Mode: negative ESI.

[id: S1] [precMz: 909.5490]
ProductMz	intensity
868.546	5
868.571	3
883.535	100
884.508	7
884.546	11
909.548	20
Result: Best ion formula, uncertain: C49H82O13P-. Elutes at 3.1 min.

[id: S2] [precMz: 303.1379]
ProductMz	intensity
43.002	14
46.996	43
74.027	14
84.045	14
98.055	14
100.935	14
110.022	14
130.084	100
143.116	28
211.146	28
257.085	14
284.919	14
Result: Composition C13H23N2O4S-; not identified further. A better scan would help confirm this. Much of the strong signal is not assigned to this ion. The spectrum may be mixed. Elutes at 3.1 min.

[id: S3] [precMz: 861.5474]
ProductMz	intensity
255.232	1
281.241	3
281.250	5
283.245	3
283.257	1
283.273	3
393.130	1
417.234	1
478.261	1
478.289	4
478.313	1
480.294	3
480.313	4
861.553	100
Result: C45H82O13P-; most likely C45H83O13P as [M-H]-. No structure assigned. Elutes at 3.1 min.

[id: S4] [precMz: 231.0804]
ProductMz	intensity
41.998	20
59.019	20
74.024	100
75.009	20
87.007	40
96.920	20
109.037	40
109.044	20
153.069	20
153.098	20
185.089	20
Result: Composition C9H15N2O3S-; not identified further. A better scan would help confirm this. Elutes at 3.1 min.

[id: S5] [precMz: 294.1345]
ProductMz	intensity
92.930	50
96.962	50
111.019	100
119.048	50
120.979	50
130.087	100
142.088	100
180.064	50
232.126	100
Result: Best ion formula, uncertain: C15H20NO5-. A better scan would help confirm this. Much of the strong signal is not assigned to this ion. Elutes at 3.1 min.

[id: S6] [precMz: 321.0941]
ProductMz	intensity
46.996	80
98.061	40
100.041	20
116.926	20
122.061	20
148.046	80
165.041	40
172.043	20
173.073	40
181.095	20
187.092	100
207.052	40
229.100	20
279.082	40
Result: Losses from the precursor: C2H2O to 279.082. Main product ions: 165.041 C6H13OS2-, 98.061 C5H8NO-, 46.996 CH3S-. Best ion formula, uncertain: C12H21N2O4S2-. Elutes at 3.1 min.
Possible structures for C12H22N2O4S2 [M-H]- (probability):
- CSCCC(NC(=O)C(CCSC)NC(C)=O)C(=O)O (44%)
- other (56%)

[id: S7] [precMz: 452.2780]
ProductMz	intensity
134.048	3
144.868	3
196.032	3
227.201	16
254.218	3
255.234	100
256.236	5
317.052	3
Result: Likely the lipid LPE 16:0 (C21H44NO7P, [M-H]-). Elutes at 3.2 min.

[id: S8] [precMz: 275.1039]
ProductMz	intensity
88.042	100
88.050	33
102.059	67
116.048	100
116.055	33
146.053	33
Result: Best ion formula, uncertain: C14H15N2O4-. Much of the strong signal is not assigned to this ion. Elutes at 3.2 min.

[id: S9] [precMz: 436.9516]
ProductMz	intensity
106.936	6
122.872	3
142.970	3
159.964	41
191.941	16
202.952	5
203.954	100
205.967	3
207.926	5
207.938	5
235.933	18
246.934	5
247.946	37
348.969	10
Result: Likely inorganic or metal-containing ion. Elutes at 3.2 min.

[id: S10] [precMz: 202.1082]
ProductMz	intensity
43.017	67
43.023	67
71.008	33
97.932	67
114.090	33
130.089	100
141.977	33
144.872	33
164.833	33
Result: Composition C9H16NO4-; not identified further. A better scan would help confirm this. Much of the strong signal is not assigned to this ion. Elutes at 3.2 min.

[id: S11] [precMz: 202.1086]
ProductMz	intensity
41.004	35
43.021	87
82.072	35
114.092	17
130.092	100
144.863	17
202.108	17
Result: Composition C9H16NO4-; not identified further. A better scan would help confirm this. Much of the strong signal is not assigned to this ion. Elutes at 3.3 min.

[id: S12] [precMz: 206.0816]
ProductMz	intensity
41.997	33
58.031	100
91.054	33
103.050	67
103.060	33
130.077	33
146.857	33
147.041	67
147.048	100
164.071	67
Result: Losses from the precursor: C2H2O to 164.071. Composition C11H12NO3-; not identified further. Much of the strong signal is not assigned to this ion. Elutes at 3.3 min.

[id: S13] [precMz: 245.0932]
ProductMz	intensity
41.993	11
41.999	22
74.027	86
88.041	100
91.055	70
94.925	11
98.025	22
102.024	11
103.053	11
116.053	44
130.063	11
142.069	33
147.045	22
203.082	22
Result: Losses from the precursor: C2H2O to 203.082. Fragments: 91.055 C7H7-, 88.041 C3H6NO2-. Tentatively N-Acetyltryptophan, CC(=O)NC(Cc1c[nH]c2ccccc12)C(=O)O or a related isomer (C13H14N2O3, [M-H]-). Class: Carboxylic acids and derivatives. Elutes at 3.3 min.
Possible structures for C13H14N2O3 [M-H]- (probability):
- N-Acetyltryptophan, CC(=O)NC(Cc1c[nH]c2ccccc12)C(=O)O (39%)
- other (61%)

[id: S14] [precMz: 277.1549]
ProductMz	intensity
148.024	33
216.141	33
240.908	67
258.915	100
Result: Best ion formula, uncertain: C15H21N2O3-. A better scan would help confirm this. Much of the strong signal is not assigned to this ion. Elutes at 3.3 min.

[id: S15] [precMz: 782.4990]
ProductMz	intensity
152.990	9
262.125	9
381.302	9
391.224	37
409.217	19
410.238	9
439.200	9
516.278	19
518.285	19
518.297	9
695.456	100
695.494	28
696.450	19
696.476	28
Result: Best ion formula, uncertain: C42H73NO10P-. Elutes at 3.3 min.

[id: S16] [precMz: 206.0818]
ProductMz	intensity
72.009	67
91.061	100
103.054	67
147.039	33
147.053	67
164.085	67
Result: Composition C11H12NO3-; not identified further. Much of the strong signal is not assigned to this ion. Elutes at 3.3 min.

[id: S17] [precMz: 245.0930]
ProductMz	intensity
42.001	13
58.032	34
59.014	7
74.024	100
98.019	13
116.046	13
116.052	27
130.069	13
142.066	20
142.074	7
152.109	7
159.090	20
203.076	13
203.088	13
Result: Composition C13H13N2O3-; not identified further. A better scan would help confirm this. Elutes at 3.3 min.

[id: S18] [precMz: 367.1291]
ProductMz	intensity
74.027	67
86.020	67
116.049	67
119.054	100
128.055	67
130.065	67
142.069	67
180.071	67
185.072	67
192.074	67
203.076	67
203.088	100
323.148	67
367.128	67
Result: Best ion formula, uncertain: C20H19N2O5-. Elutes at 3.3 min.

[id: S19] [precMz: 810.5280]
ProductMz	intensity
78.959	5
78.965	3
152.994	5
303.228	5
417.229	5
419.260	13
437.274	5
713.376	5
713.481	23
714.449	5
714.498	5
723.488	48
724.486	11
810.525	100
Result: Composition C44H77NO10P-; not identified further. Elutes at 3.3 min.

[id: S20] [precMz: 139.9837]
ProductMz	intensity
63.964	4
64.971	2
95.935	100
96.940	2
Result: C2H6NO2S2-; most likely C2H7NO2S2 as [M-H]-. No structure assigned. Elutes at 3.3 min.
Possible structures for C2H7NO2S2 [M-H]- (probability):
- Thiotaurine, NCCS(=O)(O)=S (22%)
- [hydroxysulfonothioyl(methyl)amino]methane, CN(C)S(=O)(O)=S (6%)
- 1-hydroxysulfonothioylethanamine, CC(N)S(=O)(O)=S (3%)
- other (69%)

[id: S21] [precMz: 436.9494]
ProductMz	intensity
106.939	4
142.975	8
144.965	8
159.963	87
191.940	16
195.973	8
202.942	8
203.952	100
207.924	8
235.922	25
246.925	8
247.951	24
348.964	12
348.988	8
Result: Likely inorganic or metal-containing ion. Elutes at 3.3 min.

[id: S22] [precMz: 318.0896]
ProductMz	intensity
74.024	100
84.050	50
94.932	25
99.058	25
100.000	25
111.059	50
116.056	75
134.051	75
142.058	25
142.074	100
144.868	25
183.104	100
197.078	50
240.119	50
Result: Losses from the precursor: C6H8O6 to 142.058. Fragments with one fitting formula: 74.024 C2H4NO2-. No confident formula. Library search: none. Elutes at 3.3 min.

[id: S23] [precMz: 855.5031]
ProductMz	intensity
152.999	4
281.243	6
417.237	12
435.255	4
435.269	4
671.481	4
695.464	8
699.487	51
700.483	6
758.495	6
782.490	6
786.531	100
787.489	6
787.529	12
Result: Best ion formula, uncertain: C45H76O13P-. Elutes at 3.3 min.

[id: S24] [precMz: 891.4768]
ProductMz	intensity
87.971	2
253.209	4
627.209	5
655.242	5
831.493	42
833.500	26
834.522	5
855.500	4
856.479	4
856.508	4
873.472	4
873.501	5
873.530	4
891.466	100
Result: Best ion formula, uncertain: C45H77ClO13P-. Another ion of the same compound would help confirm this. The spectrum may be mixed. Elutes at 3.4 min.

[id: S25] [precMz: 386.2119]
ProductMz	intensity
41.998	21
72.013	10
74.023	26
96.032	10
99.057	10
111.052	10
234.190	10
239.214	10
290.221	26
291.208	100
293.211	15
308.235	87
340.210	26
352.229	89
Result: C18H32N3O4S-; most likely C18H33N3O4S as [M-H]-. No structure assigned. A better scan would help confirm this. Elutes at 3.4 min.

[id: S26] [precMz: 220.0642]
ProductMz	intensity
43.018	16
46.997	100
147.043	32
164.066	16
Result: Tentatively N-lactoyl-Methionine, CSCCC(NC(=O)C(C)O)C(=O)O (C8H15NO4S, [M-H]-). A better scan would help confirm this. Elutes at 3.4 min.
Possible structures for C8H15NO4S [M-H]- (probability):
- N-lactoyl-Methionine, CSCCC(NC(=O)C(C)O)C(=O)O (61%)
- other (39%)

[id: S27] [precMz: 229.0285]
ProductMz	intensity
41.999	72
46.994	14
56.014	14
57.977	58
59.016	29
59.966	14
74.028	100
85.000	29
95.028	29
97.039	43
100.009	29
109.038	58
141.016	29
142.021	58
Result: Fragments with one fitting formula: 56.014 C2H2NO-. No confident formula. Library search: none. Elutes at 3.4 min.

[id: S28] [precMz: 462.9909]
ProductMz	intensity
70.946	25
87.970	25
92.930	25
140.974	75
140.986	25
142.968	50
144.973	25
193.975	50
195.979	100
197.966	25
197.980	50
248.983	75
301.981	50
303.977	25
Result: Likely inorganic or metal-containing ion. The spectrum may be mixed. Elutes at 3.4 min.

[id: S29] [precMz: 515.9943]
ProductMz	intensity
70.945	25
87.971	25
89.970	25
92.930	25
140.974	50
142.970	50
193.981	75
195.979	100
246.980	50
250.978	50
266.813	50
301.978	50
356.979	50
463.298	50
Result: Likely inorganic or metal-containing ion. The spectrum may be mixed. Elutes at 3.4 min.

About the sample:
Species: Homo sapiens
Acquired on: ABI Sciex 6600 TripleTOF
Study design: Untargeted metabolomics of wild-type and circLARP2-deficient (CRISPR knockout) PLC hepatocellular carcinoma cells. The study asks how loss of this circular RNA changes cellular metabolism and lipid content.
Material: Cultured cells
Strain: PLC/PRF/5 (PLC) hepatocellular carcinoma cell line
Genotype: circLARP2 knockout
Sample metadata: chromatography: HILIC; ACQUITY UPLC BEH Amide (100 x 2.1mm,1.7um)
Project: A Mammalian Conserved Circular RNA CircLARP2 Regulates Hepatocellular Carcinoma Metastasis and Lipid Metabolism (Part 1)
